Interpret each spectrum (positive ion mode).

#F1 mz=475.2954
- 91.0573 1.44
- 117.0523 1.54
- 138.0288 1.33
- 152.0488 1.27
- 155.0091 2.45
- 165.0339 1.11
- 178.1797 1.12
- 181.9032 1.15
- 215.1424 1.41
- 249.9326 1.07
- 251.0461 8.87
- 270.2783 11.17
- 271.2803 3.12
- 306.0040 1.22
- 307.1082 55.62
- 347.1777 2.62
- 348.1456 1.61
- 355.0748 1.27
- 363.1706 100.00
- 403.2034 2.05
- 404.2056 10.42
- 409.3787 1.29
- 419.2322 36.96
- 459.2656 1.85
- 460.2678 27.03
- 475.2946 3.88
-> C28H44O4P+; most likely C28H43O4P as [M+H]+. No structure assigned. RT = 1726 s.
Peak formulas, by exact mass: 251.0461 C12H12O4P+; 307.1082 C16H20O4P+ loss of C12H24; 363.1706 C20H28O4P+ loss of C8H16; 419.2322 C24H36O4P+ loss of C4H8; 475.2946 precursor
Possible structures for C28H43O4P [M+H]+ (probability): bis(2,4-ditert-butylphenyl) hydrogen phosphate, CC(C)(C)c1ccc(OP(=O)(O)Oc2ccc(C(C)(C)C)cc2C(C)(C)C)c(C(C)(C)C)c1 35%; bis(3,5-ditert-butyl-4-hydroxyphenyl)phosphinic acid, CC(C)(C)c1cc(P(=O)(O)c2cc(C(C)(C)C)c(O)c(C(C)(C)C)c2)cc(C(C)(C)C)c1O 6%; CC(C)(C)c1cc(-c2cc(C(C)(C)C)cc(C(C)(C)C)c2OP(O)O)c(O)c(C(C)(C)C)c1 5%; bis(3,5-ditert-butylphenyl) hydrogen phosphate, CC(C)(C)c1cc(OP(=O)(O)Oc2cc(C(C)(C)C)cc(C(C)(C)C)c2)cc(C(C)(C)C)c1 5%; CC(C)(C)c1cc(OPOc2cc(C(C)(C)C)c(O)c(C(C)(C)C)c2)cc(C(C)(C)C)c1O (in silico) 4%; something else 45%

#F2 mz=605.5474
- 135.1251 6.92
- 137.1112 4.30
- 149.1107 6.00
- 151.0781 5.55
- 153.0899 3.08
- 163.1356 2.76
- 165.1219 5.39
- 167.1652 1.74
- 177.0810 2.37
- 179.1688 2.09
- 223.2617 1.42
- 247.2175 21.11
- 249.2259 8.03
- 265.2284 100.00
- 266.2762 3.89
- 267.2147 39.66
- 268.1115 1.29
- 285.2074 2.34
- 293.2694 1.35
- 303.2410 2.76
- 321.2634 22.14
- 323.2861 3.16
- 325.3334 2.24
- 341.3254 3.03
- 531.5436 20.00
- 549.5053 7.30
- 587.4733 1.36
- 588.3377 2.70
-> Ion formula C39H73O4+; adduct and structure open. This scan alone may not settle the call. RT = 1738 s

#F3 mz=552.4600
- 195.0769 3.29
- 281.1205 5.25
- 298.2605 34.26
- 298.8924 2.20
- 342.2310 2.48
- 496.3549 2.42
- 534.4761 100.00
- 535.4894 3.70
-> Ion formula probably C33H62NO5+. This scan alone may not settle the call. RT = 1739 s

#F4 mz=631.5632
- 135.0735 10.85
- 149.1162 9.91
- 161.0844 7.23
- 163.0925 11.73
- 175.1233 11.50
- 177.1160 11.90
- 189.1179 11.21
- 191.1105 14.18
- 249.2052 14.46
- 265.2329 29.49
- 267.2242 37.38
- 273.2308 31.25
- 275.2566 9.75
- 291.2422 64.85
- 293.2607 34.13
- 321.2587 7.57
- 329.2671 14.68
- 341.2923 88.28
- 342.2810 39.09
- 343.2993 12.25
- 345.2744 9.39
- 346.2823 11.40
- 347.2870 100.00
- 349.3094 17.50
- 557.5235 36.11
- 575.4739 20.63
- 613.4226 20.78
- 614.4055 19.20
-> Ion formula C41H75O4+; adduct and structure open. This scan alone may not settle the call. Some main peaks are unassigned, so the spectrum may be mixed. RT = 1743 s

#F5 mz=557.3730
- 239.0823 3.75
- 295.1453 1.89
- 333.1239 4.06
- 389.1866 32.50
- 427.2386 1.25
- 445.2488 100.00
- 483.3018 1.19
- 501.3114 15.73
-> Mass differences fit C4H8 to 501.3114. Formula candidates: C34H54O4P+ (100% of fragment height). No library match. RT = 1749 s

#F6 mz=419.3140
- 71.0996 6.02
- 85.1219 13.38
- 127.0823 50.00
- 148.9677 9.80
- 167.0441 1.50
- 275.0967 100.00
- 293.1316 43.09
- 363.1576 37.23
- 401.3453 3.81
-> Ion formula C26H43O4+; adduct and structure open. This scan alone may not settle the call. Some main peaks are unassigned, so the spectrum may be mixed. RT = 1752 s

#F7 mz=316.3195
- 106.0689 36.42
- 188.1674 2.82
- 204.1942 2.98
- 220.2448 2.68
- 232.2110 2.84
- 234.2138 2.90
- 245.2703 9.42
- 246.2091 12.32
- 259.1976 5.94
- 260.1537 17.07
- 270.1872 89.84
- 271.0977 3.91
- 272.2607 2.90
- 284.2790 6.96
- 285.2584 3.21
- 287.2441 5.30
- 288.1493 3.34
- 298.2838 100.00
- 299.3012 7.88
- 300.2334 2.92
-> Ion formula probably C19H42NO2+. RT = 1757 s

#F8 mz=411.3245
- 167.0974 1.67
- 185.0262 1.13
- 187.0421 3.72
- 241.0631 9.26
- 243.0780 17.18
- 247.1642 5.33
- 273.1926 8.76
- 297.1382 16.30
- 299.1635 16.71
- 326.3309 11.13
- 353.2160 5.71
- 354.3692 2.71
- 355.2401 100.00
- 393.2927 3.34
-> Ion formula probably C28H43O2+. This scan alone may not settle the call. Some main peaks are unassigned, so the spectrum may be mixed. RT = 1779 s

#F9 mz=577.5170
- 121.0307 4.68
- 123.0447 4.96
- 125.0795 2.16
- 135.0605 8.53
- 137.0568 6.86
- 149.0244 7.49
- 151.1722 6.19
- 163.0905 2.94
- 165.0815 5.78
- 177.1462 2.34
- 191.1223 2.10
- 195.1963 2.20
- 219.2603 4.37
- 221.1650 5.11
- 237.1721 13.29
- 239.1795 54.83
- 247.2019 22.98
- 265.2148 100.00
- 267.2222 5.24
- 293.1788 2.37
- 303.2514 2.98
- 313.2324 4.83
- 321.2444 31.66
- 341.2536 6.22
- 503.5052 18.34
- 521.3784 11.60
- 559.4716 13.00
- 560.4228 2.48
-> C37H69O4+; most likely C37H70O5 as [M+H-H2O]+. No structure assigned. Likely class: Glycerolipids. This scan alone may not settle the call. RT = 1784 s.
Peak formulas, by exact mass: 123.0447 C7H7O2+; 239.1795 C18H23+; 265.2148 C17H29O2+

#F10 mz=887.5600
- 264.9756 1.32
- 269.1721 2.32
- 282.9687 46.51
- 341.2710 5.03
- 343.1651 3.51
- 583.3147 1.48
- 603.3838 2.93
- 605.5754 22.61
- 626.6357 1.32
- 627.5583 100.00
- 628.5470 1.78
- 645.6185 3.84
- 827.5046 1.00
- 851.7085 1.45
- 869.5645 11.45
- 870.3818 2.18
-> C45H85NaO13P+; most likely C45H85O13P as [M+Na]+. No structure assigned. Likely class: Glycerophospholipids. This scan alone may not settle the call. RT = 1786 s

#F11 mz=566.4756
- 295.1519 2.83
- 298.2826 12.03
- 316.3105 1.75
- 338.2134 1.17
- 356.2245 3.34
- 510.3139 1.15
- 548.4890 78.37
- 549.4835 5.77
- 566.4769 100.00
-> Ion formula probably C34H64NO5+. This scan alone may not settle the call. RT = 1793 s

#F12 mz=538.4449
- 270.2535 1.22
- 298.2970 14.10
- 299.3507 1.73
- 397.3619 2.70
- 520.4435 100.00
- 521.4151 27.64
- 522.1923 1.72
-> Ion formula probably C32H60NO5+. Some main peaks are unassigned, so the spectrum may be mixed. RT = 1797 s

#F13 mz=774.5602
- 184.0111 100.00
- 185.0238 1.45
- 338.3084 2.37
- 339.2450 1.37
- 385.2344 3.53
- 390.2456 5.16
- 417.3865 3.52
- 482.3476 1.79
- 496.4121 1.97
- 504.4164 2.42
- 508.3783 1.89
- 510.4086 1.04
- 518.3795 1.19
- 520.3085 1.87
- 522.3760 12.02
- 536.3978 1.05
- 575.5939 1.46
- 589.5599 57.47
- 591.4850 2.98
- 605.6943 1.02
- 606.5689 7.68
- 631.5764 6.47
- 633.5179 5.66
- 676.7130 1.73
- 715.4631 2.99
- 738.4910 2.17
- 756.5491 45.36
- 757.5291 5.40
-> Ion formula probably C42H81NO9P+. RT = 1798 s

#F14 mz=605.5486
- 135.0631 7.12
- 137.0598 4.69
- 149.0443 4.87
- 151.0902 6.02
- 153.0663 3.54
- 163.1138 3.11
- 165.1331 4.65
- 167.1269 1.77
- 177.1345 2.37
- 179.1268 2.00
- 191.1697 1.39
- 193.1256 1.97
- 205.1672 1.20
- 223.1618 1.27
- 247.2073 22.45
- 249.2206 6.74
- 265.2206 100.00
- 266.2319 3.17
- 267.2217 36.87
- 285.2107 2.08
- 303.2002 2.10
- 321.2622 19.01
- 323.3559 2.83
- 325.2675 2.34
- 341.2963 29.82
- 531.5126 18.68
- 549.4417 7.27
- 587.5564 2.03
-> Ion formula probably C39H73O4+. This scan alone may not settle the call. RT = 1801 s

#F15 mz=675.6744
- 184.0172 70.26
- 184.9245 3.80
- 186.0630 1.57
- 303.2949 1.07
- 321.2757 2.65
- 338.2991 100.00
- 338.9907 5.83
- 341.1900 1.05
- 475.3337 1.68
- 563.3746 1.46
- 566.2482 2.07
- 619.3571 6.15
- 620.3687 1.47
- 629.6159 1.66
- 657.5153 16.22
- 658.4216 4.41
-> Ion formula probably C44H87N2O2+. This scan alone may not settle the call. RT = 1804 s

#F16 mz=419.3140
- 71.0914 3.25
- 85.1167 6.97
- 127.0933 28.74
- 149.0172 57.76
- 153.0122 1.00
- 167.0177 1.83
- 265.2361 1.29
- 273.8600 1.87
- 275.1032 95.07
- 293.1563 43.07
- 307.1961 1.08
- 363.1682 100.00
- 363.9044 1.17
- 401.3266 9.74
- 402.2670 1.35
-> Ion formula C26H43O4+; adduct and structure open. This scan alone may not settle the call. Some main peaks are unassigned, so the spectrum may be mixed. RT = 1813 s

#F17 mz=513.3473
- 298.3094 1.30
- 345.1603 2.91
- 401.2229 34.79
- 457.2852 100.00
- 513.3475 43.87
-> Ion formula probably C32H50O3P+. RT = 1818 s.
Peak formulas, by exact mass: 401.2229 C24H34O3P+ loss of C8H16; 457.2852 C28H42O3P+ loss of C4H8; 513.3475 precursor
Possible structures for C32H49O3P [M+H]+ (probability): CC(C)COp1oc2c(C(C)(C)C)cc(C(C)(C)C)cc2c2cc(C(C)(C)C)cc(C(C)(C)C)c2o1 12%; CCCCOp1oc2c(C(C)(C)C)cc(C(C)(C)C)cc2c2cc(C(C)(C)C)cc(C(C)(C)C)c2o1 (in silico) 8%; CC(C)COp1oc2c(CC(C)C)cc(CC(C)C)cc2c2cc(CC(C)C)cc(CC(C)C)c2o1 4%; something else 76%

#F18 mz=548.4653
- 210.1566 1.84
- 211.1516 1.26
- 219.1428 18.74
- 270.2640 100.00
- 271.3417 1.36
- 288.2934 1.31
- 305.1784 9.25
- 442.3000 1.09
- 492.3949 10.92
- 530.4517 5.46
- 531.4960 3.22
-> Ion formula probably C34H62NO4+. This scan alone may not settle the call. Some main peaks are unassigned, so the spectrum may be mixed. RT = 1826 s

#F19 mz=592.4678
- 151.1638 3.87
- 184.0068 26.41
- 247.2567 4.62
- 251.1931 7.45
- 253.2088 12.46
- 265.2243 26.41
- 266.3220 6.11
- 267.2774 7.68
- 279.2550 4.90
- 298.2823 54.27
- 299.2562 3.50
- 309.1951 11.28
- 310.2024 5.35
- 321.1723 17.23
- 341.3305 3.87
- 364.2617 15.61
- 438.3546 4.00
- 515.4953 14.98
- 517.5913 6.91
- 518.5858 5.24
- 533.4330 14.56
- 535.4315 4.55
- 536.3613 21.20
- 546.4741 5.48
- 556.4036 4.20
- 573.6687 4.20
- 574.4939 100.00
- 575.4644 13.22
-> Ion formula C32H67NO6P+; adduct and structure open. This scan alone may not settle the call. RT = 1827 s

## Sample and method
Sample origin: Homo sapiens
Mass spectrometer: LTQ Orbitrap Velos
Study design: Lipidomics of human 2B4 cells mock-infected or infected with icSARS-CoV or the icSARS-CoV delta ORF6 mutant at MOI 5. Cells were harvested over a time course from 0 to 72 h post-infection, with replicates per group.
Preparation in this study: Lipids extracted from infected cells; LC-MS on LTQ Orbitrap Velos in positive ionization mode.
Run details: treatment: icSARS-CoV infection; strain: 2B4; method: lipidomics, positive ionization, LTQ Orbitrap Velos; time: 60 h post-infection; dose: MOI 5; material: cells
Title: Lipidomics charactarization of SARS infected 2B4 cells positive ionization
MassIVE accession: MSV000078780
